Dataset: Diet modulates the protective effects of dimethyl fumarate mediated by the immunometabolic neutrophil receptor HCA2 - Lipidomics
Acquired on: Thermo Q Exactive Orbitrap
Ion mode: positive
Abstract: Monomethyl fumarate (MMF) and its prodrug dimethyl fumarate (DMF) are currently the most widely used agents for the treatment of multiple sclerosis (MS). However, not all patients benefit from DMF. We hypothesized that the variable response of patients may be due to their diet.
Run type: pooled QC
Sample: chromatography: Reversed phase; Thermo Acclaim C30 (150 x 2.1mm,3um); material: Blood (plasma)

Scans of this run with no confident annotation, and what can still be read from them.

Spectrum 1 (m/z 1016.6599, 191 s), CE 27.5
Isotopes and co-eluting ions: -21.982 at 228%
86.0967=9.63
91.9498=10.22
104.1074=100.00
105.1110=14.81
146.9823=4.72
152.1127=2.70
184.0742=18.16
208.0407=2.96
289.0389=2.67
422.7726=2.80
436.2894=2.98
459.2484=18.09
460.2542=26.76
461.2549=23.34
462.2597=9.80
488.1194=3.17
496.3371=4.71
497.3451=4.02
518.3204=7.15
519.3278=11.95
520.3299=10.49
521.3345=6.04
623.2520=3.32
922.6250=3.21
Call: No confident formula. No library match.

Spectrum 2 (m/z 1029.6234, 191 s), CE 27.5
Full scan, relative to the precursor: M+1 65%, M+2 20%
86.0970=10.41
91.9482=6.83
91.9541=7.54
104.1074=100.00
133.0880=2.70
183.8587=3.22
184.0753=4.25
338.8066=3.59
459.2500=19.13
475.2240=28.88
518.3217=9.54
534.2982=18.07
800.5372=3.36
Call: Best ion formula, uncertain: C48H100KN2O14P2+. Another ion of the same compound would help confirm this.
Fragment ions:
  m/z 86.0970 C5H12N+
  m/z 104.1074 C5H14NO+

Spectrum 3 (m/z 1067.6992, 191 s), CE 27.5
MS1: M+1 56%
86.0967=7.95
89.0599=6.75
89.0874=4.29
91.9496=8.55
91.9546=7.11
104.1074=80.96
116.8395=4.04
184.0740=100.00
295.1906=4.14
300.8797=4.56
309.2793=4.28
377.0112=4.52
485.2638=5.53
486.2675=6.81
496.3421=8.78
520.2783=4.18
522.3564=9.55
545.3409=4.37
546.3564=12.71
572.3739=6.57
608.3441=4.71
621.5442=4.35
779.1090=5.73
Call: A weak lead: LPC 19:2, C27H52NO7P, [2M+H]+. Another ion of the same compound would help confirm this.
Fragment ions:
  m/z 86.0967 C5H12N+
  m/z 104.1074 C5H14NO+
  m/z 184.0740 C5H15NO4P+
  m/z 295.1906 C17H27O4+
  m/z 309.2793 C20H37O2+

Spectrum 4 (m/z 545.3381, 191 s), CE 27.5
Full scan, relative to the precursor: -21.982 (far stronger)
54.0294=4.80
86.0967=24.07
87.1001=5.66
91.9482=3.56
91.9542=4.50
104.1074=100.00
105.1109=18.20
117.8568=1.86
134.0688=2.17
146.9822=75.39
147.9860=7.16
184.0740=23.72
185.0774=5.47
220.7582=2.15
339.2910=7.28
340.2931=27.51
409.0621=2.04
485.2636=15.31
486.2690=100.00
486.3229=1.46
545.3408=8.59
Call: Probably LPC 18:1, C26H52NO7P, as [M+Na]+. What was isolated is the M+1 isotope of that ion.

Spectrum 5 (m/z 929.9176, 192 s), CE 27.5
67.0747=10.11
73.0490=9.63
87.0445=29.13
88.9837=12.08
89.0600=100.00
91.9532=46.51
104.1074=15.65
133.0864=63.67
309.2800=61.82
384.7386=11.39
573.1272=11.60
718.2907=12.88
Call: No confident formula. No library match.

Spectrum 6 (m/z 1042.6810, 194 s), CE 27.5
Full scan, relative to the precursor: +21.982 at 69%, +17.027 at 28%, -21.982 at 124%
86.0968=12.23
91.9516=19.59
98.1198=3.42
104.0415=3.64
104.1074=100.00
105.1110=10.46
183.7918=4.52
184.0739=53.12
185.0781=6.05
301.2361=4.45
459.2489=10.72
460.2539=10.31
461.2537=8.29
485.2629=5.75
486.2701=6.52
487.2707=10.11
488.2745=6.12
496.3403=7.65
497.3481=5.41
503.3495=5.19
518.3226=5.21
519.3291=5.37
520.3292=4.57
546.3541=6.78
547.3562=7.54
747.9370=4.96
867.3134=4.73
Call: No confident formula. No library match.

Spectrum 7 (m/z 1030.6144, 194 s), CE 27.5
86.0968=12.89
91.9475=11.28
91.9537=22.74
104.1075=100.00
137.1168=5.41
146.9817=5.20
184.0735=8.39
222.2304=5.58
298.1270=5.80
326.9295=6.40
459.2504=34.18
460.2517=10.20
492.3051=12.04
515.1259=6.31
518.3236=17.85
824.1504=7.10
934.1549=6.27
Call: No confident formula. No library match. The spectrum may be mixed.

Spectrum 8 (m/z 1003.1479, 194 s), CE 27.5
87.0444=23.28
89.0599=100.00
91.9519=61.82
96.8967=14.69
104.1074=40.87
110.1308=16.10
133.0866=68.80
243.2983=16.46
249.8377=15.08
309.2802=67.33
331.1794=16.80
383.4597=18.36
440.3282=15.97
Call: No confident formula. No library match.
